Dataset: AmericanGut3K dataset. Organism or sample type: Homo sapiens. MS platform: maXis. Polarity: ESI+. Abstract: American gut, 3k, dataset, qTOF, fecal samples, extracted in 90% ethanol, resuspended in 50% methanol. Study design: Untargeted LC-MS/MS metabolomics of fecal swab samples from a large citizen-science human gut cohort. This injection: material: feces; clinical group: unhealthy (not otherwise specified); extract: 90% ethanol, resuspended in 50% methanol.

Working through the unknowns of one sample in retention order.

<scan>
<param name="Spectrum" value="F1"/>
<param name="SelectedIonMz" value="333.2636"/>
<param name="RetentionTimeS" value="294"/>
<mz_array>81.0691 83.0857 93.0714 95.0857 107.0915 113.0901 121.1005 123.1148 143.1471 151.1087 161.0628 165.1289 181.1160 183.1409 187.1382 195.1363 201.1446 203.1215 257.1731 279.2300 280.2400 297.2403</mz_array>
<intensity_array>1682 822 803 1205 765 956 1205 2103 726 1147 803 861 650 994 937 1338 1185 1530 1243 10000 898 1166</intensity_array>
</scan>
Likely formula C18H36O5 ([M+H]+, ion C18H37O5+). Class: Fatty Acyls. Confidence 0.81.
Assigned peaks: 81.0691 C6H9+; 83.0857 C6H11+; 95.0857 C7H11+; 121.1005 C9H13+; 279.2300 C18H31O2+ (3 H2O lost); 297.2403 C18H33O3+ (2 H2O lost)

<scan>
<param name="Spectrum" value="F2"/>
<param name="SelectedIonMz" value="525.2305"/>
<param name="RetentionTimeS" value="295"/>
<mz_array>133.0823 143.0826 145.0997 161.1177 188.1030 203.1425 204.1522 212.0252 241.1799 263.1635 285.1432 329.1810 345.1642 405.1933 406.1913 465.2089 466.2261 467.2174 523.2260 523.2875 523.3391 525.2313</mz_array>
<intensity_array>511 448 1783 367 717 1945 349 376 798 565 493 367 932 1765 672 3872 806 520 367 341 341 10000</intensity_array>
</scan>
Ion formula probably C24H38NaO11+. A better scan would help confirm this. Confidence 0.77.
Assigned peaks: 161.1177 C8H17O3+; 203.1425 C14H19O+; 241.1799 C14H25O3+; 263.1635 C16H23O3+; 329.1810 C13H29O9+; 465.2089 C22H34NaO9+ (C2H4O2 lost); 525.2313 C24H38NaO11+ (precursor)

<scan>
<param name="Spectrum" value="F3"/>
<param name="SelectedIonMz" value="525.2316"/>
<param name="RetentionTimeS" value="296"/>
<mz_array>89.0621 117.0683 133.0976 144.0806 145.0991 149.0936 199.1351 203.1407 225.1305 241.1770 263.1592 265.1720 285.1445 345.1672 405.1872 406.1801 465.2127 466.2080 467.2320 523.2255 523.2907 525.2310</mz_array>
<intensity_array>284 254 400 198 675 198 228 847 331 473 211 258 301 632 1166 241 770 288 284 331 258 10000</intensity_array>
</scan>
Ion formula probably C24H38NaO11+. Confidence 0.56.
Assigned peaks: 149.0936 C8H14NaO+; 203.1407 C12H20NaO+; 241.1770 C12H26NaO3+; 285.1445 C16H22NaO3+; 345.1672 C18H26NaO5+; 405.1872 C20H30NaO7+; 465.2127 C24H33O9+ (H5NaO2 lost); 525.2310 C24H38NaO11+ (precursor)

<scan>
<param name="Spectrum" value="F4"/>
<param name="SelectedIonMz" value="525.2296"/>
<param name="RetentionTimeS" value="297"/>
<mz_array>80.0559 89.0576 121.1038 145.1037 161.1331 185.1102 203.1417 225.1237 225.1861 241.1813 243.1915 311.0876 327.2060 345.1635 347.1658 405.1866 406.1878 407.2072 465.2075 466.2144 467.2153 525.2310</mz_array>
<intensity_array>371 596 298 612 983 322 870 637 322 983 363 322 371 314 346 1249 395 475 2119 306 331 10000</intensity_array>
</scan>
Ion formula probably C24H38NaO11+.

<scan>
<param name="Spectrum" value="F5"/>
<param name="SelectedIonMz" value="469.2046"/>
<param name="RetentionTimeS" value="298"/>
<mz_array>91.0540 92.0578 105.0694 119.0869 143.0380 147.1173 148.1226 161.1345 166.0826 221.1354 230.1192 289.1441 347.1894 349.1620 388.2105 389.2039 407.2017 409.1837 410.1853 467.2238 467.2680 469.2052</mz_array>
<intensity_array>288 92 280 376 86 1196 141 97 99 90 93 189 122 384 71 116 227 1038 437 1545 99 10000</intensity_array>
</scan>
Ion formula probably C21H34NaO10+. A better scan would help confirm this. Confidence 0.81.
Assigned peaks: 91.0540 C7H7+; 105.0694 C8H9+; 147.1173 C11H15+; 407.2017 C20H32NaO7+ (CH2O3 lost); 469.2052 C21H34NaO10+ (precursor)

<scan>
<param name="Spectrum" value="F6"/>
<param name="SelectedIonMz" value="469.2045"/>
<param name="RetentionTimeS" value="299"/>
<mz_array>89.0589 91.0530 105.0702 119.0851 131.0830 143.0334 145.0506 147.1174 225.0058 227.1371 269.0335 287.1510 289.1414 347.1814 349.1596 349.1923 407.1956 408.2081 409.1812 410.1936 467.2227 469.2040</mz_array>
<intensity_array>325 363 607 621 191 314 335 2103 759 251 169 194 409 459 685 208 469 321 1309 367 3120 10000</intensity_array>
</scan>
Ion formula probably C21H34NaO10+. A better scan would help confirm this. Confidence 0.81.
Assigned peaks: 89.0589 C4H9O2+; 91.0530 C7H7+; 105.0702 C8H9+; 119.0851 C9H11+; 143.0334 C6H7O4+; 147.1174 C11H15+; 289.1414 C15H22NaO4+; 347.1814 C18H28NaO5+; 349.1596 C17H26NaO6+; 409.1812 C19H30NaO8+ (C2H4O2 lost); 410.1936 C21H30O8+•; 469.2040 C21H34NaO10+ (precursor)

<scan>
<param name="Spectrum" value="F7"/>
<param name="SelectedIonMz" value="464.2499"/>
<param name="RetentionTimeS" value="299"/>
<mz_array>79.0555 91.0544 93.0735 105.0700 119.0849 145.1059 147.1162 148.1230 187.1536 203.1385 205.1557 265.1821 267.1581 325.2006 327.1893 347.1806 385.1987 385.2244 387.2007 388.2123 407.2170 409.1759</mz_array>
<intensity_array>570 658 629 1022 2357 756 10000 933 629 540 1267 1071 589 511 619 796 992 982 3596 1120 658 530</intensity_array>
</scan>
Ion formula probably C21H38NO10+. Confidence 0.66.
Assigned peaks: 91.0544 C7H7+; 105.0700 C8H9+; 119.0849 C9H11+; 147.1162 C11H15+; 265.1821 C19H23N+•; 267.1581 C15H23O4+; 325.2006 C18H29O5+; 387.2007 C19H31O8+ (C2H7NO2 lost)

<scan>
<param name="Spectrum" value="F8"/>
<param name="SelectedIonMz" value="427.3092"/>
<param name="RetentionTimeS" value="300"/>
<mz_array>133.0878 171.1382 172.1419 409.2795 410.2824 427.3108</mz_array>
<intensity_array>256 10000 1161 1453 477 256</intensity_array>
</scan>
Small ions: 171.1382 C10H19O2+. Candidate ion formulas, none certain: C22H43N4O2S+, score 0.24. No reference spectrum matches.

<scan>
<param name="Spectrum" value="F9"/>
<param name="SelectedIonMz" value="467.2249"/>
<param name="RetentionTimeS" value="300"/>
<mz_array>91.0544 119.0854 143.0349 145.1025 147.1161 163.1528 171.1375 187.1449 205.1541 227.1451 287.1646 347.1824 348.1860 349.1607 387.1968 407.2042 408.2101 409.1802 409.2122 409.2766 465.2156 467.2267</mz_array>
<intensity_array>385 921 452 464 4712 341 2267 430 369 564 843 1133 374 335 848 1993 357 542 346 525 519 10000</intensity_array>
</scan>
Ion formula probably C22H36NaO9+. A better scan would help confirm this. Confidence 0.74.
Assigned peaks: 91.0544 C7H7+; 119.0854 C9H11+; 147.1161 C11H15+; 171.1375 C10H19O2+; 349.1607 C17H26NaO6+; 387.1968 C17H32NaO8+ (C5H4O lost); 407.2042 C20H32NaO7+ (C2H4O2 lost); 409.1802 C19H30NaO8+ (C3H6O lost); 467.2267 C22H36NaO9+ (precursor)

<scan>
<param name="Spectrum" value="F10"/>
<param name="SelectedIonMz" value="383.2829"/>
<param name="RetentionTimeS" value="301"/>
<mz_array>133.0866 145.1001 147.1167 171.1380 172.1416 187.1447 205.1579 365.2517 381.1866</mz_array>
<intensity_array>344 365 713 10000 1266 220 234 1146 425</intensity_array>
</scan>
Small ions: 171.1380 C10H19O2+, 147.1167 C11H15+. No confident formula. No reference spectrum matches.

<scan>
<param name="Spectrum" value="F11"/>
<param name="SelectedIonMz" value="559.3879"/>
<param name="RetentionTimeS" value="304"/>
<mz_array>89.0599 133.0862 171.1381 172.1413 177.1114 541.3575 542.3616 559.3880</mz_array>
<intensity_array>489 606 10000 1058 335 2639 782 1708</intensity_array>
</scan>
Small ions: 171.1381 C10H19O2+. No confident formula. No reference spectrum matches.

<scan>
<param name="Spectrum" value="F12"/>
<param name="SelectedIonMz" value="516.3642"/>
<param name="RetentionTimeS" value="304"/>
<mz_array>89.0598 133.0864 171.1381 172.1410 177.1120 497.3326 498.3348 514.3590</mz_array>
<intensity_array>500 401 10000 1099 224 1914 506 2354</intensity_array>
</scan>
Small ions: 171.1381 C10H19O2+, 89.0598 C4H9O2+. No confident formula. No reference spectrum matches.

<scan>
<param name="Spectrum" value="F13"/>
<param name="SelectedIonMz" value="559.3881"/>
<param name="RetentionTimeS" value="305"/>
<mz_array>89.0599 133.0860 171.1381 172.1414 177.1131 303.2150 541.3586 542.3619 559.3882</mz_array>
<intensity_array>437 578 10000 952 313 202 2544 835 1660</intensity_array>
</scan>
Small ions: 171.1381 C10H19O2+. No confident formula. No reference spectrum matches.

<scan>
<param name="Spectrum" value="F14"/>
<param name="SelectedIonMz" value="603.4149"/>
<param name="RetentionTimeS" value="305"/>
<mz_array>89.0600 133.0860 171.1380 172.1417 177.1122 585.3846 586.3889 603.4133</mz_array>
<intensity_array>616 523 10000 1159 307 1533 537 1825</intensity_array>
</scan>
Small ions: 171.1380 C10H19O2+, 89.0600 C4H9O2+. No confident formula. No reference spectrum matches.

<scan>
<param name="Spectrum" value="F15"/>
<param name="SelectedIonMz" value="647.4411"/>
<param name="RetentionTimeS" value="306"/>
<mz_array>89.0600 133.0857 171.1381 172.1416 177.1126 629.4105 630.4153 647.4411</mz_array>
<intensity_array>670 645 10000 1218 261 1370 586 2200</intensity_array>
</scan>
Small ions: 171.1381 C10H19O2+, 89.0600 C4H9O2+. No confident formula. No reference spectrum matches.

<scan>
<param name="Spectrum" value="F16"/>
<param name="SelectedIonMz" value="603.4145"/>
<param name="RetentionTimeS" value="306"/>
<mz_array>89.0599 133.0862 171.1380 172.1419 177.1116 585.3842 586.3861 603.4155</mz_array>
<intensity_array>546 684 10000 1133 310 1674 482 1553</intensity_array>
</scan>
Small ions: 171.1380 C10H19O2+, 89.0599 C4H9O2+. No confident formula. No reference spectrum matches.

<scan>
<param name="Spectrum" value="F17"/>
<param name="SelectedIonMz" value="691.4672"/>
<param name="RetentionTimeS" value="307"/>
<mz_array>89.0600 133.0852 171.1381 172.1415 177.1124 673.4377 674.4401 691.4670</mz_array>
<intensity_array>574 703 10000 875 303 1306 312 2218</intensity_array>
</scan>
Tentatively CCCCCCCC(=O)OCCOCCOCCOCCOCCOCCOCCOCCOCCOCCOCCOCCO (C32H64O14, [M+NH4]+). The selected precursor is its M+1 isotope peak. Confidence 0.54.

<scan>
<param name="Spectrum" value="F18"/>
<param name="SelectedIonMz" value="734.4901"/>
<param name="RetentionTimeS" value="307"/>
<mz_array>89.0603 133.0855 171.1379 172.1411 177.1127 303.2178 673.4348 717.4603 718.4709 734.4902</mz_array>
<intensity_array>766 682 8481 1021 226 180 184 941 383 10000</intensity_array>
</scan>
[M+NH4]+ of C34H68O15, probably CCCCCCCC(=O)OCCOCCOCCOCCOCCOCCOCCOCCOCCOCCOCCOCCOCCO. Class: Fatty Acyls. Confidence 0.74.
Assigned peaks: 89.0603 C4H9O2+ (*CCOCCO); 171.1379 C10H19O2+ (*CCOC(=O)CCCCCCC); 717.4603 C34H69O15+ (NH3 lost); 734.4902 C34H72NO15+ (precursor)
Possible structures for C34H68O15 [M+NH4]+ (probability): CCCCCCCC(=O)OCCOCCOCCOCCOCCOCCOCCOCCOCCOCCOCCOCCOCCO: 74%; CCCCC(CC)C(=O)OCCOCCOCCOCCOCCOCCOCCOCCOCCOCCOCCOCCOCCO: 4%; something else: 22%

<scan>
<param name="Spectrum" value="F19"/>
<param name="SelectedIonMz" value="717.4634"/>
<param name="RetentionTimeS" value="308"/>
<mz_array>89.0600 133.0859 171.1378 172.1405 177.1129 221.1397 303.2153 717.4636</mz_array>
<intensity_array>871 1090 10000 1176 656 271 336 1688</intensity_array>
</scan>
[M+H]+ of C34H68O15, probably CCCCCCCC(=O)OCCOCCOCCOCCOCCOCCOCCOCCOCCOCCOCCOCCOCCO. Class: Fatty Acyls. Confidence 0.75.
Assigned peaks: 89.0600 C4H9O2+ (*CCOCCO); 171.1378 C10H19O2+ (*CCOC(=O)CCCCCCC); 717.4636 C34H69O15+ (precursor)
Possible structures for C34H68O15 [M+H]+ (probability): CCCCCCCC(=O)OCCOCCOCCOCCOCCOCCOCCOCCOCCOCCOCCOCCOCCO: 75%; something else: 25%

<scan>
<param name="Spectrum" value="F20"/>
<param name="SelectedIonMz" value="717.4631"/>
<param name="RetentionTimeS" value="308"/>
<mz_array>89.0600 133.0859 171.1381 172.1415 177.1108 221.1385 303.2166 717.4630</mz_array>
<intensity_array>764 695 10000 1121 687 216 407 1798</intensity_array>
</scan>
[M+H]+ of C34H68O15, probably CCCCCCCC(=O)OCCOCCOCCOCCOCCOCCOCCOCCOCCOCCOCCOCCOCCO. Class: Fatty Acyls. Confidence 0.75.
Assigned peaks: 89.0600 C4H9O2+ (*CCOCCO); 171.1381 C10H19O2+ (*CCOC(=O)CCCCCCC); 303.2166 C16H31O5+ (*CCOCCOCCOCCOC(=O)CCCCCCC); 717.4630 C34H69O15+ (precursor)
Possible structures for C34H68O15 [M+H]+ (probability): CCCCCCCC(=O)OCCOCCOCCOCCOCCOCCOCCOCCOCCOCCOCCOCCOCCO: 75%; something else: 25%

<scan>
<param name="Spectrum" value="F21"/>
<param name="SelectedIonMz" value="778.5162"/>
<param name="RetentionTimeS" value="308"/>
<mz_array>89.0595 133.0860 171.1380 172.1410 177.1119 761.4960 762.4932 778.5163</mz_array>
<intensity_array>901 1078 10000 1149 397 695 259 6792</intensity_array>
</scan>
[M+NH4]+ of C36H72O16, probably CCCCCCCC(=O)OCCOCCOCCOCCOCCOCCOCCOCCOCCOCCOCCOCCOCCOCCO. Class: Fatty Acyls. Confidence 0.72.
Assigned peaks: 89.0595 C4H9O2+ (*CCOCCO); 171.1380 C10H19O2+ (*CCOC(=O)CCCCCCC); 778.5163 C36H76NO16+ (precursor)
Possible structures for C36H72O16 [M+NH4]+ (probability): CCCCCCCC(=O)OCCOCCOCCOCCOCCOCCOCCOCCOCCOCCOCCOCCOCCOCCO: 72%; CCCCC(CC)C(=O)OCCOCCOCCOCCOCCOCCOCCOCCOCCOCCOCCOCCOCCOCCO: 4%; something else: 24%

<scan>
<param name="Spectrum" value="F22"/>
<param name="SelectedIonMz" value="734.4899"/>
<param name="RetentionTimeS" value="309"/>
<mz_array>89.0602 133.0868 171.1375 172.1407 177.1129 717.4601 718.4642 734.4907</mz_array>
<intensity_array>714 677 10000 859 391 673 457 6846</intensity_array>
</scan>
[M+NH4]+ of C34H68O15, probably CCCCCCCC(=O)OCCOCCOCCOCCOCCOCCOCCOCCOCCOCCOCCOCCOCCO. Class: Fatty Acyls. Confidence 0.74.
Assigned peaks: 89.0602 C4H9O2+ (*CCOCCO); 171.1375 C10H19O2+ (*CCOC(=O)CCCCCCC); 717.4601 C34H69O15+ (NH3 lost); 734.4907 C34H72NO15+ (precursor)
Possible structures for C34H68O15 [M+NH4]+ (probability): CCCCCCCC(=O)OCCOCCOCCOCCOCCOCCOCCOCCOCCOCCOCCOCCOCCO: 74%; CCCCC(CC)C(=O)OCCOCCOCCOCCOCCOCCOCCOCCOCCOCCOCCOCCOCCO: 4%; something else: 22%
